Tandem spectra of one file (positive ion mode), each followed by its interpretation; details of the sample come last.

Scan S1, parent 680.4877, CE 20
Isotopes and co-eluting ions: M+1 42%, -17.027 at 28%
607.393 <1954>[C38H56O4P+] 663.458 <9999>[C42H64O4P+] 664.458 <4443>
ID: Tentatively Tris(2,4-di-tert-butylphenyl)phosphate, CC(C)(C)c1ccc(OP(=O)(Oc2ccc(C(C)(C)C)cc2C(C)(C)C)Oc2ccc(C(C)(C)C)cc2C(C)(C)C)c(C(C)(C)C)c1 (C42H63O4P, [M+NH4]+). Confidence 0.51. It comes off at 30.2 min.
Possible structures for C42H63O4P [M+NH4]+ (probability): Tris(2,4-di-tert-butylphenyl)phosphate, CC(C)(C)c1ccc(OP(=O)(Oc2ccc(C(C)(C)C)cc2C(C)(C)C)Oc2ccc(C(C)(C)C)cc2C(C)(C)C)c(C(C)(C)C)c1 51%; other 49%

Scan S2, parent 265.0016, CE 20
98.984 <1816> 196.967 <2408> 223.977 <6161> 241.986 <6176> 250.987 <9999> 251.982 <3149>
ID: Reads as inorganic or metal-containing ion. Confidence 0.80. It comes off at 30.3 min.

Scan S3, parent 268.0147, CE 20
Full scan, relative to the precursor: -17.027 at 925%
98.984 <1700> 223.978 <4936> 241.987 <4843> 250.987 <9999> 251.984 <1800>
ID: Reads as inorganic or metal-containing ion. Confidence 0.80. It comes off at 31.3 min.

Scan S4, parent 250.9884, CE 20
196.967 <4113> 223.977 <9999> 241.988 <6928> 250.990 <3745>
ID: Reads as inorganic or metal-containing ion. Confidence 0.80. It comes off at 31.4 min.

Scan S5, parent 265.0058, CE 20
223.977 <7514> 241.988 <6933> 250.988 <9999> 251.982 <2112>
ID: Reads as inorganic or metal-containing ion. Confidence 0.80. It comes off at 30.5 min.

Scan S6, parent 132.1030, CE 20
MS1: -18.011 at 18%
73.065 <9999>[C4H9O+] 86.096 <7070>[C5H12N+]
ID: Ion formula C6H14NO2+; adduct and structure open. A better scan would help confirm this. Confidence 0.97. It comes off at 30.2 min.
Possible structures for C6H13NO2 [M+H]+ (probability): Isoleucine, CCC(C)C(N)C(=O)O 8%; Leucine, CC(C)CC(N)C(=O)O 7%; 2-hydroxy-3,3-dimethylbutanamide, CC(C)(C)C(O)C(N)=O (in silico) 4%; other 81%

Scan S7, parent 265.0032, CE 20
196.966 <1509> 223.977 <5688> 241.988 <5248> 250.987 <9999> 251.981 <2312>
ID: Reads as inorganic or metal-containing ion. Confidence 0.80. It comes off at 30.9 min.

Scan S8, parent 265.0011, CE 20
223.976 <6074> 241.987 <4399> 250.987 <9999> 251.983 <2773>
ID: Reads as inorganic or metal-containing ion. Confidence 0.80. It comes off at 29.9 min.

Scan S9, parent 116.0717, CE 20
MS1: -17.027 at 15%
70.065 <2800>[C4H8N+] 72.081 <9999>[C4H10N+]
ID: C5H10NO2+; most likely C5H9NO2 as [M+H]+. No structure assigned. A better scan would help confirm this. Confidence 0.89. It comes off at 31.3 min.
Possible structures for C5H9NO2 [M+H]+ (probability): Proline, O=C(O)C1CCCN1 26%; 3,5-dimethyl-1,3-oxazolidin-2-one, CC1CN(C)C(=O)O1 5%; other 69%

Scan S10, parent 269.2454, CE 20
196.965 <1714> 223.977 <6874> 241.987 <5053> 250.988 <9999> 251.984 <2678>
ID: Reads as inorganic or metal-containing ion. Confidence 0.80. It comes off at 31.1 min.

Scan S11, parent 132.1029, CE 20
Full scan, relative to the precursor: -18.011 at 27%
73.065 <9999>[C4H9O+] 86.097 <4743>[C5H12N+]
ID: C6H14NO2+; most likely C6H13NO2 as [M+H]+. No structure assigned. A better scan would help confirm this. Confidence 0.70. It comes off at 29.9 min.

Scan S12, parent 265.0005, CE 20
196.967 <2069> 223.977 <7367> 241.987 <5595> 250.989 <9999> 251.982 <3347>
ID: Reads as inorganic or metal-containing ion. Confidence 0.80. It comes off at 30.7 min.

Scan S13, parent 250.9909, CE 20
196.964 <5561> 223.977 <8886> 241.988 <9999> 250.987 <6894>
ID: Reads as inorganic or metal-containing ion. Confidence 0.80. It comes off at 30.4 min.

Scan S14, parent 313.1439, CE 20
91.054 <9999>[C7H7+] 297.278 <3337>
ID: [M+H]+ of C19H20O4; probably Benzyl butyl phthalate, CCCCOC(=O)c1ccccc1C(=O)OCc1ccccc1 or a near isomer. A better scan would help confirm this. Confidence 0.80. It comes off at 30.3 min.
Possible structures for C19H20O4 [M+H]+ (probability): Benzyl butyl phthalate, CCCCOC(=O)c1ccccc1C(=O)OCc1ccccc1 80%; other 20%

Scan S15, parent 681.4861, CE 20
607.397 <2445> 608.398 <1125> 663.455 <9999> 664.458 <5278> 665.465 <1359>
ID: Precursor loses NH3 to 664.458. Tentative formulas, best first: C41H65N2O6+ 0.19. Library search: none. It comes off at 31.2 min.

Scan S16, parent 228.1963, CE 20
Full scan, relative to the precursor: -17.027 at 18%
81.070 <5849>[C6H9+] 83.085 <5908>[C6H11+] 95.086 <9999>[C7H11+] 100.112 <4597>[C6H14N+] 109.102 <6991>[C8H13+]
ID: C13H26NO2+; most likely C13H25NO2 as [M+H]+. No structure assigned. Confidence 0.83. It comes off at 31.4 min.

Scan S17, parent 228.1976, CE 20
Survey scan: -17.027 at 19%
67.055 <4328>[C5H7+] 81.070 <4780>[C6H9+] 83.085 <3696>[C6H11+] 95.086 <9999>[C7H11+] 109.103 <4089>[C8H13+]
ID: Ion formula C13H26NO2+; adduct and structure open. A better scan would help confirm this. Confidence 0.98. It comes off at 30.4 min.

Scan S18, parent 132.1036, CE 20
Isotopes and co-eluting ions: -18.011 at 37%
73.065 <8085>[C4H9O+] 86.096 <9999>[C5H12N+]
ID: Ion formula C6H14NO2+; adduct and structure open. A better scan would help confirm this. Confidence 0.96. It comes off at 30.2 min.
Possible structures for C6H13NO2 [M+H]+ (probability): Isoleucine, CCC(C)C(N)C(=O)O 8%; Leucine, CC(C)CC(N)C(=O)O 7%; 2-hydroxy-3,3-dimethylbutanamide, CC(C)(C)C(O)C(N)=O (in silico) 4%; other 81%

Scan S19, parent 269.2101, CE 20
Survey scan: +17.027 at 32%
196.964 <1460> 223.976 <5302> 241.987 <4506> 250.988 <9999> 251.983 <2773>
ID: Reads as inorganic or metal-containing ion. Confidence 0.80. It comes off at 30.5 min.

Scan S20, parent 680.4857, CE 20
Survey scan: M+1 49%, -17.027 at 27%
607.393 <2322>[C38H56O4P+] 663.455 <9999>[C42H64O4P+] 664.458 <4685>
ID: Tentatively Tris(2,4-di-tert-butylphenyl)phosphate, CC(C)(C)c1ccc(OP(=O)(Oc2ccc(C(C)(C)C)cc2C(C)(C)C)Oc2ccc(C(C)(C)C)cc2C(C)(C)C)c(C(C)(C)C)c1 (C42H63O4P, [M+NH4]+). Confidence 0.51. It comes off at 31.3 min.
Possible structures for C42H63O4P [M+NH4]+ (probability): Tris(2,4-di-tert-butylphenyl)phosphate, CC(C)(C)c1ccc(OP(=O)(Oc2ccc(C(C)(C)C)cc2C(C)(C)C)Oc2ccc(C(C)(C)C)cc2C(C)(C)C)c(C(C)(C)C)c1 51%; other 49%

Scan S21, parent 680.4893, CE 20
607.395 <2201>[C38H56O4P+] 663.454 <9999>[C42H64O4P+] 664.460 <5971> 665.463 <1389>
ID: Tentatively Tris(2,4-di-tert-butylphenyl)phosphate, CC(C)(C)c1ccc(OP(=O)(Oc2ccc(C(C)(C)C)cc2C(C)(C)C)Oc2ccc(C(C)(C)C)cc2C(C)(C)C)c(C(C)(C)C)c1 (C42H63O4P, [M+NH4]+). Confidence 0.51. It comes off at 31.0 min.
Possible structures for C42H63O4P [M+NH4]+ (probability): Tris(2,4-di-tert-butylphenyl)phosphate, CC(C)(C)c1ccc(OP(=O)(Oc2ccc(C(C)(C)C)cc2C(C)(C)C)Oc2ccc(C(C)(C)C)cc2C(C)(C)C)c(C(C)(C)C)c1 51%; other 49%

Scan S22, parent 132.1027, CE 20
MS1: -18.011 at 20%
86.097 <9999>[C5H12N+] 89.071 <3872>
ID: C6H14NO2+; most likely C6H13NO2 as [M+H]+. No structure assigned. Confidence 0.99. It comes off at 30.7 min.
Possible structures for C6H13NO2 [M+H]+ (probability): Leucine, CC(C)CC(N)C(=O)O 14%; Isoleucine, CCC(C)C(N)C(=O)O 8%; other 78%

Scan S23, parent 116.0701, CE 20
70.066 <3747>[C4H8N+] 72.081 <9999>[C4H10N+]
ID: C5H10NO2+; most likely C5H9NO2 as [M+H]+. No structure assigned. Confidence 0.95. It comes off at 30.8 min.
Possible structures for C5H9NO2 [M+H]+ (probability): Proline, O=C(O)C1CCCN1 14%; 3,5-dimethyl-1,3-oxazolidin-2-one, CC1CN(C)C(=O)O1 5%; other 81%

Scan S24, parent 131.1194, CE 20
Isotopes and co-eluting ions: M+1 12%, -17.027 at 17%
86.096 <9999>[C5H12N+] 89.071 <2522>[C3H9N2O+]
ID: C6H15N2O+; most likely C6H14N2O as [M+H]+. No structure assigned. A better scan would help confirm this. Confidence 0.81. It comes off at 31.6 min.
Possible structures for C6H14N2O [M+H]+ (probability): 2-(ethylamino)butanamide, CCNC(CC)C(N)=O 7%; 2-[ethyl(methyl)amino]propanamide, CCN(C)C(C)C(N)=O 6%; isoleucinamide, CCC(C)C(N)C(N)=O 6%; CC(C)CC(N)C(N)=O 4%; other 77%

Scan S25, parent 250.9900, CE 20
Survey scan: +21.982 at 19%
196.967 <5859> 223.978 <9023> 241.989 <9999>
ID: Reads as inorganic or metal-containing ion. Confidence 0.80. It comes off at 30.2 min.

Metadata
Organism: Homo sapiens
Instrument: Bruker Impact II QqTOF
Preparation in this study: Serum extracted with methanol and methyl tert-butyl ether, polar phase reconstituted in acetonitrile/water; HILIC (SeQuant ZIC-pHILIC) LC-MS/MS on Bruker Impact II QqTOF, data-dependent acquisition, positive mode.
Material: serum
Clinical group: compensated NAFLD-related cirrhosis
Method: HILIC; SeQuant ZIC-pHILIC Column; Bruker Impact II QqTOF
Sample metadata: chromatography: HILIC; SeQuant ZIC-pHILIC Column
Project: Cirrhosis-related metabolomics study
Repository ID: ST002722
